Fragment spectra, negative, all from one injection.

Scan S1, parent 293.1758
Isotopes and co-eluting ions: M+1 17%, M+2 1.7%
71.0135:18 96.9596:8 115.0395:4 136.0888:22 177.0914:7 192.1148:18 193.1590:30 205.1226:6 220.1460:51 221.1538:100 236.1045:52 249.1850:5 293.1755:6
[M-H]- of C17H26O4; probably CC(C)(C)C1=CC(O)(CCC(=O)O)C=C(C(C)(C)C)C1=O or a near isomer. Confidence 0.83. It comes off at 176 s. CE 35.
Assigned peaks: 71.0135 C3H3O2-; 136.0888 C9H12O-•; 177.0914 C11H13O2-; 192.1148 C12H16O2-•; 193.1590 C13H21O-; 205.1226 C13H17O2-; 220.1460 C14H20O2-•; 221.1538 C14H21O2-; 236.1045 C13H16O4-•; 249.1850 C16H25O2-; 293.1755 C17H25O4- precursor
Possible structures for C17H26O4 [M-H]- (probability): CC(C)(C)C1=CC(O)(CCC(=O)O)C=C(C(C)(C)C)C1=O: 0.48; not listed: 0.52

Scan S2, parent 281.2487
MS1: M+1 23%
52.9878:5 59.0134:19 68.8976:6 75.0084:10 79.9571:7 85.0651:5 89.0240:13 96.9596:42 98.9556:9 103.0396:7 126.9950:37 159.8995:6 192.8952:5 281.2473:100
Tentative composition C18H33O2-. It comes off at 176 s. CE 35.

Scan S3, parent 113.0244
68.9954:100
Likely formula C5H6O3 ([M-H]-, ion C5H5O3-). Much of the strong signal is not assigned to this ion. The spectrum may be mixed. It comes off at 176 s. CE 35.

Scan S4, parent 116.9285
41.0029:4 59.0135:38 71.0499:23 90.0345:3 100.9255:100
Unassigned. It comes off at 177 s. CE 35.

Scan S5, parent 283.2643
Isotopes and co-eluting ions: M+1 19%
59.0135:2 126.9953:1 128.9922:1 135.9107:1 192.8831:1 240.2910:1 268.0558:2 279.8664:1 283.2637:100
Likely formula C18H36O2 ([M-H]-, ion C18H35O2-). It comes off at 177 s. CE 35.

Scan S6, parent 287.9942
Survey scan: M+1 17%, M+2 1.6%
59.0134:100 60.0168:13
Small ions: 59.0134 C2H3O2-. Candidate ion formulas, none certain: C8H8N3O5P2-, score 0.09. It comes off at 178 s. CE 35.

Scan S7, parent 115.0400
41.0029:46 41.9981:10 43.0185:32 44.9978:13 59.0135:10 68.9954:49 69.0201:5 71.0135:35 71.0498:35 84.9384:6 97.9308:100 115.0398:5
Composition C5H7O3-; not identified further. Confidence 0.98. The spectrum may be mixed. It comes off at 178 s. CE 35.
Assigned peaks: 41.0029 C2HO-; 43.0185 C2H3O-; 44.9978 CHO2-; 59.0135 C2H3O2-; 71.0135 C3H3O2-; 71.0498 C4H7O-; 115.0398 C5H7O3- precursor

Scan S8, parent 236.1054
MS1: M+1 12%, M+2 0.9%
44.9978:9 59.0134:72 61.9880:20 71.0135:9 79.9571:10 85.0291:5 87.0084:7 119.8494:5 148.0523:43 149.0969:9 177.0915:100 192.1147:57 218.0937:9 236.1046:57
Neutral losses: CO2 to 192.1147. Small ions: 87.0084 C3H3O3-, 85.0291 C4H5O2-, 71.0135 C3H3O2-, 59.0134 C2H3O2-. Candidate ion formulas, none certain: C9H19NO4P-, score 0.21. It comes off at 178 s. CE 35.

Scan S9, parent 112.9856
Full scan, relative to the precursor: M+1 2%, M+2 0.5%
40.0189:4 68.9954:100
[M-H]- of C2HF3O2; best candidate, uncertain: Trifluoroacetic acid, O=C(O)C(F)(F)F. Confidence 0.66. It comes off at 178 s. CE 35.
Assigned peaks: 68.9954 CF3-
Possible structures for C2HF3O2 [M-H]- (probability): Trifluoroacetic acid, O=C(O)C(F)(F)F: 0.66; not listed: 0.34

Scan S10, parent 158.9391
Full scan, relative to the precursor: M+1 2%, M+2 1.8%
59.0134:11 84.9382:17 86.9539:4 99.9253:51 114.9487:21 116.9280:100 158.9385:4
Likely inorganic or metal-containing ion. Confidence 0.80. It comes off at 178 s. CE 35.

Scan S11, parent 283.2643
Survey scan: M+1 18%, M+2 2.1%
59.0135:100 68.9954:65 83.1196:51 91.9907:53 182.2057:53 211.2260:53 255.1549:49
Composition C18H35O2-; not identified further. Much of the strong signal is not assigned to this ion. It comes off at 178 s. CE 35.

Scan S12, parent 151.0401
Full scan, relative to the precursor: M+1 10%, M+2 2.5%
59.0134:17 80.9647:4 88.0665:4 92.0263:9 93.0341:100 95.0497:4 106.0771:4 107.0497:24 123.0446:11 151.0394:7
[M-H]- of C8H8O3; best candidate, uncertain: Phenoxyacetic acid, O=C(O)COc1ccccc1. Likely class: Benzene and substituted derivatives. Confidence 0.68. It comes off at 178 s. CE 35.
Assigned peaks: 59.0134 C2H3O2-; 93.0341 C6H5O-; 107.0497 C7H7O-; 123.0446 C7H7O2-; 151.0394 C8H7O3- precursor
Possible structures for C8H8O3 [M-H]- (probability): Phenoxyacetic acid, O=C(O)COc1ccccc1: 0.68; 2,4'-dihydroxyacetophenone, O=C(CO)c1ccc(O)cc1: 0.04; not listed: 0.28

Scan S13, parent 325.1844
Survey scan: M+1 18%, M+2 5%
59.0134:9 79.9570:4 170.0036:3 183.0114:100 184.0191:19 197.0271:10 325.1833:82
[M-H]- of C18H30O3S; a weak lead is 4-dodecan-6-ylbenzenesulfonic acid, CCCCCCC(CCCCC)c1ccc(S(=O)(=O)O)cc1 or something close to it. Confidence 0.52. It comes off at 179 s. CE 35.
Assigned peaks: 59.0134 C2H3O2-; 183.0114 C8H7O3S-; 184.0191 C8H8O3S-•; 197.0271 C9H9O3S-; 325.1833 C18H29O3S- precursor
Possible structures for C18H30O3S [M-H]- (probability): 4-dodecan-3-ylbenzenesulfonic acid, CCCCCCCCCC(CC)c1ccc(S(=O)(=O)O)cc1: 0.30; 4-dodecan-2-ylbenzenesulfonic acid, CCCCCCCCCCC(C)c1ccc(S(=O)(=O)O)cc1: 0.09; 4-dodecan-6-ylbenzenesulfonic acid, CCCCCCC(CCCCC)c1ccc(S(=O)(=O)O)cc1: 0.03; 4-(4,6,8-trimethylnonan-3-yl)benzenesulfonic acid, CCC(c1ccc(S(=O)(=O)O)cc1)C(C)CC(C)CC(C)C: 0.03; not listed: 0.55

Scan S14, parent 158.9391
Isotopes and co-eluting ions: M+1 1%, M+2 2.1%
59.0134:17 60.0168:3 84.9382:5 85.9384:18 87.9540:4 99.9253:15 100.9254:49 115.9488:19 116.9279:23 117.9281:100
Likely inorganic or metal-containing ion. Confidence 0.80. It comes off at 179 s. CE 35.

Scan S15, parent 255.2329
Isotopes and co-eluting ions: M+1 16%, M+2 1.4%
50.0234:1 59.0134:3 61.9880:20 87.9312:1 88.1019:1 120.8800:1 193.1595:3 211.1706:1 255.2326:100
Tentative composition C16H31O2-. It comes off at 179 s. CE 35.

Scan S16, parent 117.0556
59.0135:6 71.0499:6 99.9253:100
Composition C5H9O3-; not identified further. Much of the strong signal is not assigned to this ion. The spectrum may be mixed. It comes off at 180 s. CE 35.

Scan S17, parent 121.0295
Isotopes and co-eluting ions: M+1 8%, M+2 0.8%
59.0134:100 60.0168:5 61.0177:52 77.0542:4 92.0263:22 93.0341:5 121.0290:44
Likely formula C7H6O2 ([M-H]-, ion C7H5O2-). It comes off at 180 s. CE 35.

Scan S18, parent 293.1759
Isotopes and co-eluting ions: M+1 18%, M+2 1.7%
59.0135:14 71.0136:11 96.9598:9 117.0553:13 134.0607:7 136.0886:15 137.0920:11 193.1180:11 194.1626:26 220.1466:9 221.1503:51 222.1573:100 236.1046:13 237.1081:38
Tentative composition C17H25O4-. Much of the strong signal is not assigned to this ion. It comes off at 180 s. CE 35.

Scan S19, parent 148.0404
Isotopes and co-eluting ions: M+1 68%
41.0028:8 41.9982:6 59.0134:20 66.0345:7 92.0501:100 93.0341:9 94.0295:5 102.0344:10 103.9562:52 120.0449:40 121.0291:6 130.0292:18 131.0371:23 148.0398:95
Neutral losses: H2O to 130.0292, CO to 120.0449, CH2O2 to 102.0344. Small ions: 102.0344 C7H4N-, 93.0341 C6H5O-, 92.0501 C6H6N-, 66.0345 C4H4N-, 41.0028 C2HO-. It comes off at 180 s. CE 35.

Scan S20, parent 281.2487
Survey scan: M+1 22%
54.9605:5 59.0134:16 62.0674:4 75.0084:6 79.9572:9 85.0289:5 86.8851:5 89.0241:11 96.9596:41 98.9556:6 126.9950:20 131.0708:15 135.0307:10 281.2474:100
Tentative composition C18H33O2-. It comes off at 181 s. CE 35.

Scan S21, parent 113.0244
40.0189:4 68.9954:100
Likely formula C5H6O3 ([M-H]-, ion C5H5O3-). Much of the strong signal is not assigned to this ion. The spectrum may be mixed. It comes off at 181 s. CE 35.

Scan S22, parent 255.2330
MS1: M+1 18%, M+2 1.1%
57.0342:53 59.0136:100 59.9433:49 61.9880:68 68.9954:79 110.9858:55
Composition C16H31O2-; not identified further. Much of the strong signal is not assigned to this ion. It comes off at 182 s. CE 35.

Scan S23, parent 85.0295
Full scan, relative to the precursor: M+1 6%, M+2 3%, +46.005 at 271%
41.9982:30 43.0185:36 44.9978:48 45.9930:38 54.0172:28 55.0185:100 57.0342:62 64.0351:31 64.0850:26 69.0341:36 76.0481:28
Likely formula C4H6O2 ([M-H]-, ion C4H5O2-). Confidence 0.88. It comes off at 182 s. CE 35.
Assigned peaks: 43.0185 C2H3O-; 44.9978 CHO2-; 55.0185 C3H3O-; 57.0342 C3H5O-
Possible structures for C4H6O2 [M-H]- (probability): Methacrylic acid, C=C(C)C(=O)O: 0.44; Cyclopropane carboxylic acid, O=C(O)C1CC1: 0.07; not listed: 0.49

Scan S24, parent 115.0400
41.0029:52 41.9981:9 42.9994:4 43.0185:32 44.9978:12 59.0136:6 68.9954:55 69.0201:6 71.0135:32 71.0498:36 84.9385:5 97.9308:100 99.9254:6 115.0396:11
Composition C5H7O3-; not identified further. Confidence 0.98. The spectrum may be mixed. It comes off at 182 s. CE 35.
Assigned peaks: 41.0029 C2HO-; 43.0185 C2H3O-; 44.9978 CHO2-; 59.0136 C2H3O2-; 71.0135 C3H3O2-; 71.0498 C4H7O-; 115.0396 C5H7O3- precursor

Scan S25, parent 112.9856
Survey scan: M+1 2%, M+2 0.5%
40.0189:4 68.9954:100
[M-H]- of C2HF3O2; best candidate, uncertain: Trifluoroacetic acid, O=C(O)C(F)(F)F. Confidence 0.66. It comes off at 183 s. CE 35.
Assigned peaks: 68.9954 CF3-
Possible structures for C2HF3O2 [M-H]- (probability): Trifluoroacetic acid, O=C(O)C(F)(F)F: 0.66; not listed: 0.34

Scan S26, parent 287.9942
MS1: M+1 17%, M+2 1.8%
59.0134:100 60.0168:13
Small ions: 59.0134 C2H3O2-. Candidate ion formulas, none certain: C8H8N3O5P2-, score 0.09. It comes off at 183 s. CE 35.

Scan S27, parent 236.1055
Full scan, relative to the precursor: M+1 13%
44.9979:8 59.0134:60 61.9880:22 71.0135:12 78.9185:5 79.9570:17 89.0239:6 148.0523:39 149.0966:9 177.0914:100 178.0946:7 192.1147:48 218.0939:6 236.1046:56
Neutral losses: CO2 to 192.1147. Small ions: 89.0239 C3H5O3-, 71.0135 C3H3O2-, 59.0134 C2H3O2-. Candidate ion formulas, none certain: C9H19NO4P-, score 0.16. It comes off at 183 s. CE 35.

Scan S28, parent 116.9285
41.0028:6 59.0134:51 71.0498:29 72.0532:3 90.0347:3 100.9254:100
Unknown. It comes off at 183 s. CE 35.

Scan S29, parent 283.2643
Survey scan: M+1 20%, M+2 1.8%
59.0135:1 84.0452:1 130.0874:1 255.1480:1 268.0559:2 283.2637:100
Likely formula C18H36O2 ([M-H]-, ion C18H35O2-). It comes off at 183 s. CE 35.

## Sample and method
Sample origin: Homo sapiens
Acquired on: Thermo Orbitrap Fusion Lumos Tribrid
Material: bone marrow serum
Method: HILIC negative
Clinical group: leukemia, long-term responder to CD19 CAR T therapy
Treatment: CD19 CAR T cell therapy
Time: day 28 after CAR T infusion
Run details: outcome: Long-term responders
Study: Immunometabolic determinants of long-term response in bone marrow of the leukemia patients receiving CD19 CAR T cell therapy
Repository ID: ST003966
